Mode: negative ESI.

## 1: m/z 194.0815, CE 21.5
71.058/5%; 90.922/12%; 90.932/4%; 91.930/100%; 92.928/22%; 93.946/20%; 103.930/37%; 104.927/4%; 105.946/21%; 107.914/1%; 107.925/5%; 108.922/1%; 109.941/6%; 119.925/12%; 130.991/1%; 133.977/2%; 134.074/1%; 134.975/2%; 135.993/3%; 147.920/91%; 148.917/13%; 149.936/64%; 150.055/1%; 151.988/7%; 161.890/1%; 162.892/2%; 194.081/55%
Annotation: Reads as inorganic or metal-containing ion. The spectrum may be mixed. Eluted at 1426 s.

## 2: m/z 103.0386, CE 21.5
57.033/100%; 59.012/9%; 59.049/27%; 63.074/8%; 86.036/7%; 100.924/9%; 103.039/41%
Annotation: Neutral losses: CO2 to 59.049, CH2O2 to 57.033. Eluted at 1426 s.

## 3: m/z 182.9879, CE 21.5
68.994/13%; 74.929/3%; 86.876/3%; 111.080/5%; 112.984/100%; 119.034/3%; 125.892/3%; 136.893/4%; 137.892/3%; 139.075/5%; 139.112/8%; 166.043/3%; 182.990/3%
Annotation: Reads as inorganic or metal-containing ion. Eluted at 1427 s.

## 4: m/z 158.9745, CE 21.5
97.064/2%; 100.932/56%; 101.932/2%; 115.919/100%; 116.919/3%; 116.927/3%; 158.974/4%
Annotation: Reads as inorganic or metal-containing ion. Eluted at 1427 s.

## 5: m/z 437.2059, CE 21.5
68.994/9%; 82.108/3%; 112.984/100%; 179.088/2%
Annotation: Best ion formula, uncertain: C23H30N2NaO5-. Another ion of the same compound would help confirm this. Eluted at 1428 s.

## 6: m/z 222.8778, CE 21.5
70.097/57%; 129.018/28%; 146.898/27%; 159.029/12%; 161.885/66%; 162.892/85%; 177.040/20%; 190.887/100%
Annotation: Reads as inorganic or metal-containing ion. The spectrum may be mixed. Eluted at 1428 s.

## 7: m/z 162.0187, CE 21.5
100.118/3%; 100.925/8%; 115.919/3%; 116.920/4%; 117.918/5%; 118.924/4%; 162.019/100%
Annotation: Reads as inorganic or metal-containing ion. Eluted at 1428 s.

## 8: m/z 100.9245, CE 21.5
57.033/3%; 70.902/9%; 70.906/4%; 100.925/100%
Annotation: Reads as inorganic or metal-containing ion. The spectrum may be mixed. Eluted at 1428 s.

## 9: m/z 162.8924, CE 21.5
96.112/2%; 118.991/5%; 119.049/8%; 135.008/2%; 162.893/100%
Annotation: Reads as inorganic or metal-containing ion. A better scan would help confirm this. The spectrum may be mixed. Eluted at 1428 s.

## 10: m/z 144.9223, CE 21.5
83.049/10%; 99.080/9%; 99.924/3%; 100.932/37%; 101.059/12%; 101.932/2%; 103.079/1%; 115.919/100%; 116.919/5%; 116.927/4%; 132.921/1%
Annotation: Reads as inorganic or metal-containing ion. Eluted at 1429 s.

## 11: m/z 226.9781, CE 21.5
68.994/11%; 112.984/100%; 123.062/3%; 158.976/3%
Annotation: Reads as inorganic or metal-containing ion. A better scan would help confirm this. Eluted at 1429 s.

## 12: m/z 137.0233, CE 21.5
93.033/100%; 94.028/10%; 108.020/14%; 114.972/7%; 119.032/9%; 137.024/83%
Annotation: Reads as inorganic or metal-containing ion. A better scan would help confirm this. Eluted at 1429 s.

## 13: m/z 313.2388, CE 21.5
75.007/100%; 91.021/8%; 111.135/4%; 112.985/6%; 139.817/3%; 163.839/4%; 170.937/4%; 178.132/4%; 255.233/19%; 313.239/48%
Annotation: Ion C18H33O4-, likely [M-H]- of C18H34O4; structure open. Eluted at 1429 s.

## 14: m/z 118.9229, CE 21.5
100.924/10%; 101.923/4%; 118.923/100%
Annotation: Reads as inorganic or metal-containing ion. A better scan would help confirm this. The spectrum may be mixed. Eluted at 1430 s.

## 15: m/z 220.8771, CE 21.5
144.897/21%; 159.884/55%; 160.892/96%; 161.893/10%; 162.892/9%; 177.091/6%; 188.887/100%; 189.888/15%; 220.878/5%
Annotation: Reads as inorganic or metal-containing ion. Eluted at 1430 s.

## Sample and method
Organism: Solanum lycopersicum
Acquired on: Thermo Q Exactive Plus Orbitrap
Extract: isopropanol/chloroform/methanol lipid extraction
Method: C30 reversed phase, negative mode
Material: roots
Strain: Moneymaker
Treatment: control (no waterlogging)
This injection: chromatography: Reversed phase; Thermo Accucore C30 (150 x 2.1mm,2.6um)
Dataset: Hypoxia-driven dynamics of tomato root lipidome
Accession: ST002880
